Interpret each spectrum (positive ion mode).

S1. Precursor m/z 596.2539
462.2658|1.00; 126.0216|0.67 [C2H8NO3S+]; 411.3821|0.56; 88.0391|0.45 [C3H6NO2+]; 337.2518|0.39 [C24H33O+]; 98.9837|0.28; 57.0699|0.21 [C4H9+]; 70.0649|0.20 [C4H8N+]; 209.1323|0.20 [C16H17+]; 319.2415|0.20 [C24H31+]
Assignment: Best ion formula, uncertain: C26H46NO10S2+. Likely class: Steroids and steroid derivatives. Confidence 0.82. Elutes at 2.6 min.

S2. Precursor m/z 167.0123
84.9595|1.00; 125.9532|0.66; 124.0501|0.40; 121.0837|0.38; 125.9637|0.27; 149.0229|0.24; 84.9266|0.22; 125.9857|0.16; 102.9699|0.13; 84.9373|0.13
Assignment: Reads as inorganic or metal-containing ion. Confidence 0.80. Elutes at 3.1 min.

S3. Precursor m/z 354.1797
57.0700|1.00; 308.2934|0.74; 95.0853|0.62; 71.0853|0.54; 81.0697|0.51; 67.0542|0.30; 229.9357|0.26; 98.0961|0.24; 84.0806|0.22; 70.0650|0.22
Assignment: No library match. No formula scored well. Low-mass fragments fit 98.0961 C6H12N+, 95.0853 C7H11+, 84.0806 C5H10N+, 81.0697 C6H9+, 71.0853 C5H11+, 70.0650 C4H8N+, 67.0542 C5H7+, 57.0700 C4H9+. Elutes at 3.0 min.

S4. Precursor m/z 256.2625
256.2627|1.00 [C16H34NO+ precursor]; 182.0957|0.20; 57.0700|0.15 [C4H9+]; 88.0753|0.12 [C4H10NO+]; 228.1023|0.11; 69.0697|0.09 [C5H9+]; 95.0850|0.09 [C7H11+]; 210.0906|0.08; 165.0694|0.07; 81.0695|0.06 [C6H9+]
Assignment: The ion is C16H34NO+. Confidence 0.99. Elutes at 2.8 min.

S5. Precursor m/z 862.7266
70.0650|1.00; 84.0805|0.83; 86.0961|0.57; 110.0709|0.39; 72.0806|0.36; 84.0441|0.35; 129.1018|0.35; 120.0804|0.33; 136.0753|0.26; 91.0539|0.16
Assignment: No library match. No formula scored well. Low-mass fragments fit 136.0753 C8H10NO+, 129.1018 C6H13N2O+, 120.0804 C8H10N+, 110.0709 C5H8N3+, 91.0539 C7H7+, 86.0961 C5H12N+, 84.0805 C5H10N+, 84.0441 C4H6NO+, 72.0806 C4H10N+, 70.0650 C4H8N+. Elutes at 2.6 min.

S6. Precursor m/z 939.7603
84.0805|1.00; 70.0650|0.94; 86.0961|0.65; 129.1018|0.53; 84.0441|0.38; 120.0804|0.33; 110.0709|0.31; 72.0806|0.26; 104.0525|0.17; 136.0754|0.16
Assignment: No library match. No formula scored well. Low-mass fragments fit 136.0754 C8H10NO+, 129.1018 C6H13N2O+, 120.0804 C8H10N+, 110.0709 C5H8N3+, 86.0961 C5H12N+, 84.0805 C5H10N+, 84.0441 C4H6NO+, 72.0806 C4H10N+, 70.0650 C4H8N+. Elutes at 2.6 min.

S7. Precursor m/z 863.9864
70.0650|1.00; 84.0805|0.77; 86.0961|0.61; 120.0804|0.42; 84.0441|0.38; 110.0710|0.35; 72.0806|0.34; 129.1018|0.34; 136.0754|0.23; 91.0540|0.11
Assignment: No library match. No formula scored well. Low-mass fragments fit 136.0754 C8H10NO+, 129.1018 C6H13N2O+, 120.0804 C8H10N+, 110.0710 C5H8N3+, 91.0540 C7H7+, 86.0961 C5H12N+, 84.0805 C5H10N+, 84.0441 C4H6NO+, 72.0806 C4H10N+, 70.0650 C4H8N+. Elutes at 2.6 min.

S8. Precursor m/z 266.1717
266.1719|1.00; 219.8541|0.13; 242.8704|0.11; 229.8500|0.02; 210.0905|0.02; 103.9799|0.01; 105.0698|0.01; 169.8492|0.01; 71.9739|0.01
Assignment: The ion is C13H25NNaO3+. This ion alone may not settle the call. Elutes at 2.6 min.

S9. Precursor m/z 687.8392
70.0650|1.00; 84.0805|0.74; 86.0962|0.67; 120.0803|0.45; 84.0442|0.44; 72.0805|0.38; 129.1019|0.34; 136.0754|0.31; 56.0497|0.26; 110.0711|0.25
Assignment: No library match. No formula scored well. Low-mass fragments fit 136.0754 C8H10NO+, 129.1019 C6H13N2O+, 120.0803 C8H10N+, 110.0711 C5H8N3+, 86.0962 C5H12N+, 84.0805 C5H10N+, 84.0442 C4H6NO+, 72.0805 C4H10N+, 70.0650 C4H8N+, 56.0497 C3H6N+. Elutes at 2.6 min.

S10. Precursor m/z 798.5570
70.0650|1.00 [C4H8N+]; 84.0805|0.84 [C5H10N+]; 86.0961|0.78 [C5H12N+]; 72.0807|0.50 [C4H10N+]; 129.1018|0.47; 120.0805|0.40 [C8H10N+]; 84.0442|0.32 [C4H6NO+]; 110.0709|0.23; 56.0495|0.21 [C3H6N+]; 136.0752|0.16 [C8H10NO+]
Assignment: Best ion formula, uncertain: C42H82NNaO9P+. This ion alone may not settle the call. Confidence 0.53. Elutes at 2.9 min.

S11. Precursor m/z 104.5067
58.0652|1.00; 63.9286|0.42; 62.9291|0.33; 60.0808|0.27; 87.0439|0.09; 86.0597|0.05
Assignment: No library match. No formula scored well. Elutes at 3.0 min.

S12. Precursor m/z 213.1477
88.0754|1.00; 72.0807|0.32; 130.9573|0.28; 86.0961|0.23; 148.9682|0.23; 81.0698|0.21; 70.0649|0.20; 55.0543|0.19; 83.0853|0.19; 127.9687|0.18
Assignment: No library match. No formula scored well. Low-mass fragments fit 83.0853 C6H11+, 81.0698 C6H9+, 55.0543 C4H7+. Elutes at 2.6 min.

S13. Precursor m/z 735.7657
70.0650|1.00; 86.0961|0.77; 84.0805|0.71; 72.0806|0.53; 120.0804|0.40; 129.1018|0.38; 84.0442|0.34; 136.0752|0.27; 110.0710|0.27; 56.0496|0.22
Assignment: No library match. Ranked ion formulas (unconfirmed): C48H99N2O2+ (score 0.23, explains 92%). Low-mass fragments fit 136.0752 C8H10NO+, 129.1018 C6H13N2O+, 120.0804 C8H10N+, 110.0710 C5H8N3+, 86.0961 C5H12N+, 84.0805 C5H10N+, 84.0442 C4H6NO+, 72.0806 C4H10N+, 70.0650 C4H8N+, 56.0496 C3H6N+. Elutes at 2.6 min.

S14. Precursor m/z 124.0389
124.0390|1.00 [C6H6NO2+ precursor]; 96.0441|0.11 [C5H6NO+ (loss of CO)]; 80.0493|0.10 [C5H6N+ (loss of CO2)]; 81.0526|0.03; 83.0602|0.02; 112.0388|0.02; 97.0475|0.01; 78.0336|0.01 [C5H4N+ (loss of CH2O2)]; 68.0493|0.01 [C4H6N+ (loss of C2O2)]; 96.0806|0.01
Assignment: Tentatively nicotinic acid, O=C(O)c1cccnc1 or a related isomer (C6H5NO2, [M+H]+). Likely class: Pyridines and derivatives. Confidence 0.68. Elutes at 2.9 min.
Structure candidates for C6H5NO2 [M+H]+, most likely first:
  0.44 nicotinic acid, O=C(O)c1cccnc1
  0.56 something else

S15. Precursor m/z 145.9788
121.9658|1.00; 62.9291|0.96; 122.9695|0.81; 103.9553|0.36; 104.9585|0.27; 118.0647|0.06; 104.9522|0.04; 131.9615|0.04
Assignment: Reads as inorganic or metal-containing ion. Confidence 0.80. Elutes at 2.9 min.

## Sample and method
MS platform: Q Exactive
Sample: run type: blank; method: C8 reverse phase, positive ESI, Q Exactive Plus, ddMS2
Study: Mice GIMap Stomach Positive
